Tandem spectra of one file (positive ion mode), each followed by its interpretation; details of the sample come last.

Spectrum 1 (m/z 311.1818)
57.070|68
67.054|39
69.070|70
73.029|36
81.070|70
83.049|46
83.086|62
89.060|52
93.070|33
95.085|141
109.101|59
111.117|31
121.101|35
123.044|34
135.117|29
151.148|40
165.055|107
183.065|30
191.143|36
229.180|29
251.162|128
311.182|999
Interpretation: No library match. No confident formula. Mass differences fit C2H4O2 to 251.162. Fragments with one fitting formula: 151.148 C11H19+, 135.117 C10H15+, 121.101 C9H13+, 111.117 C8H15+, 109.101 C8H13+, 95.085 C7H11+, 93.070 C7H9+, 89.060 C4H9O2+, 83.086 C6H11+, 83.049 C5H7O+, 81.070 C6H9+, 73.029 C3H5O2+, 69.070 C5H9+, 67.054 C5H7+, 57.070 C4H9+. Often a marker: 89.060 (polyethylene glycol unit); isomers are possible. Elutes at 5.3 min.

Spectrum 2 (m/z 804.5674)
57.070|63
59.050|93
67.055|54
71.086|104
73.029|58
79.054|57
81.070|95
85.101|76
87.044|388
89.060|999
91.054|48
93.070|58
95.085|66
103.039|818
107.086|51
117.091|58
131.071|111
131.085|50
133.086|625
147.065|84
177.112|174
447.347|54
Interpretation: Tentatively CCCCCCCCCCCCCOCCOCCOCCOCCOCCOCCOCCOCCOCCOCCOCCOCCOCC(=O)O or a related isomer (C39H78O15, [M+NH4]+). This scan alone may not settle the call. Elutes at 7.1 min.
Peak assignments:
177.112 C8H17O4+
147.065 C6H11O4+
131.085 C10H11+
131.071 C6H11O3+
117.091 C6H13O2+
107.086 C8H11+
103.039 C4H7O3+
95.085 C7H11+
93.070 C7H9+
91.054 C7H7+
89.060 C4H9O2+
87.044 C4H7O2+
85.101 C6H13+
81.070 C6H9+
79.054 C6H7+
73.029 C3H5O2+
71.086 C5H11+
67.055 C5H7+
59.050 C3H7O+
57.070 C4H9+
Structure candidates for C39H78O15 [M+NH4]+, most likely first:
CCCCCCCCCCCCCOCCOCCOCCOCCOCCOCCOCCOCCOCCOCCOCCOCCOCC(=O)O, p=36%
CCCCCCCCCCCCCOC(=O)COCCOCCOCCOCCOCCOCCOCCOCCOCCOCCOCCOCCO (in silico), p=3%
CCCCCCCCCCCCOCCOCCOCCOCCOCCOCCOCCOCCOCCOCCOCCOCCOCC(=O)OC, p=3%
other, p=58%

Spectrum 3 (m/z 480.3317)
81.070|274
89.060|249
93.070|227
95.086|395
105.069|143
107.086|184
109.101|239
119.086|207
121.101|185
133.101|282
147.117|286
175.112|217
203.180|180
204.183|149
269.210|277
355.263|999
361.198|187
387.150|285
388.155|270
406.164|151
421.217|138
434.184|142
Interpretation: Best ion formula, uncertain: C27H46NO6+. Elutes at 5.6 min.
Peak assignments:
355.263 C24H35O2+
269.210 C16H29O3+
203.180 C15H23+
175.112 C12H15O+
147.117 C11H15+
121.101 C9H13+
119.086 C9H11+
109.101 C8H13+
107.086 C8H11+
105.069 C8H9+
95.086 C7H11+
93.070 C7H9+
81.070 C6H9+

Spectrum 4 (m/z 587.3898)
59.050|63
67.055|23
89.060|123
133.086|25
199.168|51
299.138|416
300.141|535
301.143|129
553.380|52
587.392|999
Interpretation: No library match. Tentative formulas, best first: C30H55N2O9+, score 0.35. Fragments with one fitting formula: 89.060 C4H9O2+, 59.050 C3H7O+. Often a marker: 89.060 (polyethylene glycol unit); isomers are possible. Elutes at 8.6 min.

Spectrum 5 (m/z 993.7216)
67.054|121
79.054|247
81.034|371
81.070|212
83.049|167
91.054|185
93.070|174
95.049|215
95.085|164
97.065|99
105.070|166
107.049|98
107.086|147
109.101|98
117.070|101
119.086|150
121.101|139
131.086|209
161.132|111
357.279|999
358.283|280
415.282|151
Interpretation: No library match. No confident formula. Fragments with one fitting formula: 161.132 C12H17+, 131.086 C10H11+, 121.101 C9H13+, 119.086 C9H11+, 117.070 C9H9+, 109.101 C8H13+, 107.086 C8H11+, 107.049 C7H7O+, 105.070 C8H9+, 97.065 C6H9O+, 95.085 C7H11+, 95.049 C6H7O+, 93.070 C7H9+, 91.054 C7H7+, 83.049 C5H7O+, 81.070 C6H9+, 81.034 C5H5O+, 79.054 C6H7+, 67.054 C5H7+. Often a marker: 91.054 (benzyl or tropylium); isomers are possible. Elutes at 5.6 min.

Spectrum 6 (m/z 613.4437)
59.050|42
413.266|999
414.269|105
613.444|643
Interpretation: Tentatively cholic acid-C12:0, CCCCCCCCCCCC(=O)OC1CCC2(C)C(C1)CC(O)C1C2CC(O)C2(C)C(C(C)CCC(=O)O)CCC12 or a related isomer (C36H62O6, [M+Na]+). Likely class: Steroids and steroid derivatives. Elutes at 8.4 min.
Peak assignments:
613.444 precursor
413.266 C24H38NaO4+
59.050 C3H7O+
Structure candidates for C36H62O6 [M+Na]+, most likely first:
cholic acid-C12:0, CCCCCCCCCCCC(=O)OC1CCC2(C)C(C1)CC(O)C1C2CC(O)C2(C)C(C(C)CCC(=O)O)CCC12, p=65%
CCCCCCCCCCCC(=O)OC1CC2CC(O)CCC2(C)C2CC(O)C3(C)C(C(C)CCC(=O)O)CCC3C12 (in silico), p=3%
other, p=32%

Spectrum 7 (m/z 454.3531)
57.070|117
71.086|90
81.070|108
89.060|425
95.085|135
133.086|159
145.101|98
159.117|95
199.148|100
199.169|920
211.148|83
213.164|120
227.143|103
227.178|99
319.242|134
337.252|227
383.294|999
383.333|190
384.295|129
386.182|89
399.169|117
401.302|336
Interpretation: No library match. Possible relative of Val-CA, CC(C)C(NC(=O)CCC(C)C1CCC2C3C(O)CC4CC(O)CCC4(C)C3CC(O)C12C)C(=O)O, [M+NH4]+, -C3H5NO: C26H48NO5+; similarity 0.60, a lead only. No confident formula. Fragments with one fitting formula: 159.117 C12H15+, 145.101 C11H13+, 95.085 C7H11+, 89.060 C4H9O2+, 81.070 C6H9+, 71.086 C5H11+, 57.070 C4H9+. Often a marker: 89.060 (polyethylene glycol unit); isomers are possible. Elutes at 5.9 min.

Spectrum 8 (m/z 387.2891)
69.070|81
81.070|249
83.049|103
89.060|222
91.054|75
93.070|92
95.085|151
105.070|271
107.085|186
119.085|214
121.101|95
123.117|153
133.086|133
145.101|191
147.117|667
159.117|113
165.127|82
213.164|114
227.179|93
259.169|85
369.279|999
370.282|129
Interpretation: Tentatively Homocholic acid, CC(CCCC(=O)O)C1CCC2C3C(O)CC4CC(O)CCC4(C)C3CC(O)C12C or a related isomer (C25H42O5, [M+H-2H2O]+). Elutes at 5.2 min.
Peak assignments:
369.279 C25H37O2+ loss of H2O
259.169 C17H23O2+
227.179 C17H23+
213.164 C16H21+
165.127 C11H17O+
159.117 C12H15+
147.117 C11H15+
145.101 C11H13+
123.117 C9H15+
121.101 C9H13+
119.085 C9H11+
107.085 C8H11+
105.070 C8H9+
95.085 C7H11+
93.070 C7H9+
91.054 C7H7+
83.049 C5H7O+
81.070 C6H9+
69.070 C5H9+

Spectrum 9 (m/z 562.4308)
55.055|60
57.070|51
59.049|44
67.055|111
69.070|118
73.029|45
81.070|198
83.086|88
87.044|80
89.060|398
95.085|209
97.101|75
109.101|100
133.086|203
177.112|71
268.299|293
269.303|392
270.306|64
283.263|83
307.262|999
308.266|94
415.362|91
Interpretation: Best ion formula, uncertain: C28H61NNaO8+. Another ion of the same compound would help confirm this. Elutes at 7.6 min.
Peak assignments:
307.262 C20H35O2+
283.263 C18H35O2+
268.299 C18H38N+
109.101 C8H13+
97.101 C7H13+
95.085 C7H11+
87.044 C4H7O2+
83.086 C6H11+
81.070 C6H9+
73.029 C3H5O2+
69.070 C5H9+
67.055 C5H7+
59.049 C3H7O+
57.070 C4H9+
55.055 C4H7+

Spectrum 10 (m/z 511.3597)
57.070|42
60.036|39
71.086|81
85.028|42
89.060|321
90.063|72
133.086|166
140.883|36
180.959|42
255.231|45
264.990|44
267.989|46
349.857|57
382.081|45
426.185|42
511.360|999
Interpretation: Best ion formula, uncertain: C27H52NaO7+. Another ion of the same compound would help confirm this. Elutes at 8.9 min.
Peak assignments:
511.360 precursor
255.231 C16H31O2+
85.028 C4H5O2+
71.086 C5H11+
57.070 C4H9+

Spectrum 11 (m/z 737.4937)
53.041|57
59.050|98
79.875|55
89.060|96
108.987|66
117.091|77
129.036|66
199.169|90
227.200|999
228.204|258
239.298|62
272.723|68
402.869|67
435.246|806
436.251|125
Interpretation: Best ion formula, uncertain: C40H74KO9+. Another ion of the same compound would help confirm this. Much of the strong signal is not assigned to this ion. Elutes at 9.3 min.

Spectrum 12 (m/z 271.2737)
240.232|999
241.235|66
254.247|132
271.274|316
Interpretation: Tentatively N-[3-(methylamino)propyl]dodecanamide, CCCCCCCCCCCC(=O)NCCCNC or a related isomer (C16H34N2O, [M+H]+). Elutes at 5.5 min.
Peak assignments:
271.274 precursor
254.247 C16H32NO+ loss of NH3
240.232 C15H30NO+ loss of CH5N
Structure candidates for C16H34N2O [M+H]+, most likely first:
N-[3-(methylamino)propyl]dodecanamide, CCCCCCCCCCCC(=O)NCCCNC, p=67%
other, p=33%

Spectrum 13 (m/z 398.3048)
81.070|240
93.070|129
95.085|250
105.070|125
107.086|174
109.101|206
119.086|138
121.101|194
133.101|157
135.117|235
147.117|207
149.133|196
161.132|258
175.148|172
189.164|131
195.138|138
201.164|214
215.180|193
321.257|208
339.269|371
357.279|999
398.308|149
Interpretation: Best ion formula, uncertain: C26H40NO2+. Elutes at 5.6 min.
Peak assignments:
398.308 precursor
357.279 C24H37O2+ loss of C2H3N
339.269 C24H35O+ loss of C2H5NO
321.257 C24H33+ loss of C2H7NO2
215.180 C16H23+
201.164 C15H21+
195.138 C12H19O2+
189.164 C14H21+
175.148 C13H19+
161.132 C12H17+
149.133 C11H17+
147.117 C11H15+
135.117 C10H15+
121.101 C9H13+
119.086 C9H11+
109.101 C8H13+
107.086 C8H11+
105.070 C8H9+
95.085 C7H11+
93.070 C7H9+
81.070 C6H9+
Structure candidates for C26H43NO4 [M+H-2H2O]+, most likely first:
CC(=O)NC1CC2CC(O)CCC2(C)C2CCC3(C)C(C(C)CCC(=O)O)CCC3C12, p=10%
CC(=O)NC1CCC2(C)C(C1)CC(O)C1C2CCC2(C)C(C(C)CCC(=O)O)CCC12 (in silico), p=7%
other, p=83%

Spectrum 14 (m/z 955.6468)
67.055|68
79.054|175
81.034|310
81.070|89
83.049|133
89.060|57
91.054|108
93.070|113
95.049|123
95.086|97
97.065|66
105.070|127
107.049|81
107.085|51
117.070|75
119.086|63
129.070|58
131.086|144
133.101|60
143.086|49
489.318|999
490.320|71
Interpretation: Likely formula C27H46O6 ([2M+Na]+, ion C54H92NaO12+). Likely class: Steroids and steroid derivatives. Another ion of the same compound would help confirm this. Elutes at 5.3 min.
Peak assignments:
489.318 C27H46NaO6+
143.086 C11H11+
131.086 C10H11+
129.070 C10H9+
119.086 C9H11+
117.070 C9H9+
107.085 C8H11+
107.049 C7H7O+
105.070 C8H9+
97.065 C6H9O+
95.086 C7H11+
95.049 C6H7O+
93.070 C7H9+
91.054 C7H7+
83.049 C5H7O+
81.070 C6H9+
81.034 C5H5O+
79.054 C6H7+
67.055 C5H7+

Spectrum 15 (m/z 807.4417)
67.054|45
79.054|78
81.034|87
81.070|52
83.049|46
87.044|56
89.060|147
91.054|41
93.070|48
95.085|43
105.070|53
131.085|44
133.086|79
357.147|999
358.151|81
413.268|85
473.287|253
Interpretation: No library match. No confident formula. Fragments with one fitting formula: 105.070 C8H9+, 89.060 C4H9O2+, 87.044 C4H7O2+, 81.070 C6H9+, 81.034 C5H5O+, 79.054 C6H7+. Elutes at 5.5 min.

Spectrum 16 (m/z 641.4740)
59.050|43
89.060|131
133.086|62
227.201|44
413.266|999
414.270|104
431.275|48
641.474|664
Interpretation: Likely formula C38H66O6 ([M+Na]+, ion C38H66NaO6+). Another ion of the same compound would help confirm this. Elutes at 8.9 min.
Peak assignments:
641.474 precursor
413.266 C24H38NaO4+
227.201 C14H27O2+
59.050 C3H7O+

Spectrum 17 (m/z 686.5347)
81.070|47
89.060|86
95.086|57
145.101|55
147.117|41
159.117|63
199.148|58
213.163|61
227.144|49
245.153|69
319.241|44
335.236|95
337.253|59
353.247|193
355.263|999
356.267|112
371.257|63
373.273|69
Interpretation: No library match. Tentative formulas, best first: C42H72NO6+, score 0.82. If right, neutral C42H68O6, [M+NH4]+. If C42H72NO6+: peaks explained: 373.273 C24H37O3+, 371.257 C24H35O3+, 355.263 C24H35O2+, 353.247 C24H33O2+, 337.253 C24H33O+, 335.236 C24H31O+, 319.241 C24H31+, 245.153 C16H21O2+, 213.163 C16H21+, 199.148 C15H19+, 159.117 C12H15+, 147.117 C11H15+, 145.101 C11H13+, 95.086 C7H11+, 81.070 C6H9+. Elutes at 8.8 min.

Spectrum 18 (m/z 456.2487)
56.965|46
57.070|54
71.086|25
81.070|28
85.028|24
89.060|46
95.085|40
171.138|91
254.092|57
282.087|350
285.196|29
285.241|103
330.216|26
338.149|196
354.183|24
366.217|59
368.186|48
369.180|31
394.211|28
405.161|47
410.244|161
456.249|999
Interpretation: Best ion formula, uncertain: C25H34N3O5+. Elutes at 5.3 min.
Peak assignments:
456.249 precursor
410.244 C24H32N3O3+ loss of CH2O2
394.211 C23H28N3O3+ loss of C2H6O2
369.180 C21H25N2O4+ loss of C4H9NO
368.186 C22H26NO4+ loss of C3H8N2O
366.217 C22H28N3O2+ loss of C3H6O3
338.149 C19H20N3O3+
330.216 C19H28N3O2+
285.196 C18H25N2O+
282.087 C15H12N3O3+
254.092 C14H12N3O2+
171.138 C10H19O2+
95.085 C7H11+
85.028 C4H5O2+
81.070 C6H9+
71.086 C5H11+
57.070 C4H9+

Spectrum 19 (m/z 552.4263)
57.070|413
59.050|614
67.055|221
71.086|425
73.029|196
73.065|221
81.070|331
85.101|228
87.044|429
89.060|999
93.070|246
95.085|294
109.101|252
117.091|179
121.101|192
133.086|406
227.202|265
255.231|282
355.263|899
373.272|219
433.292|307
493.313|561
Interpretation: Likely formula C32H54O6 ([M+NH4]+, ion C32H58NO6+). Likely class: Steroids and steroid derivatives. Elutes at 7.4 min.
Peak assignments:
255.231 C16H31O2+
227.202 C14H27O2+
121.101 C9H13+
117.091 C6H13O2+
109.101 C8H13+
95.085 C7H11+
93.070 C7H9+
87.044 C4H7O2+
85.101 C6H13+
81.070 C6H9+
73.065 C4H9O+
73.029 C3H5O2+
71.086 C5H11+
67.055 C5H7+
59.050 C3H7O+
57.070 C4H9+
Structure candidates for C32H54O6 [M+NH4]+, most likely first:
CCCCCCCC(=O)OC1CCC2(C)C(C1)CC(O)C1C2CC(O)C2(C)C(C(C)CCC(=O)O)CCC12, p=35%
CCCC(=O)OC1CC2CC(O)CCC2(C)C2CC(O)C3(C)C(C(C)CCC(=O)OC(C)(C)C)CCC3C12 (in silico), p=3%
other, p=62%

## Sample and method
Source: Homo sapiens
MS platform: Q Exactive
Study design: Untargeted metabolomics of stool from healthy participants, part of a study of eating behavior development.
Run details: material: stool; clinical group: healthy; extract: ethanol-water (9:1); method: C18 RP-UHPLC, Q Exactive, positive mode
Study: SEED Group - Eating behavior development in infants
Keywords: Metabolomics
MassIVE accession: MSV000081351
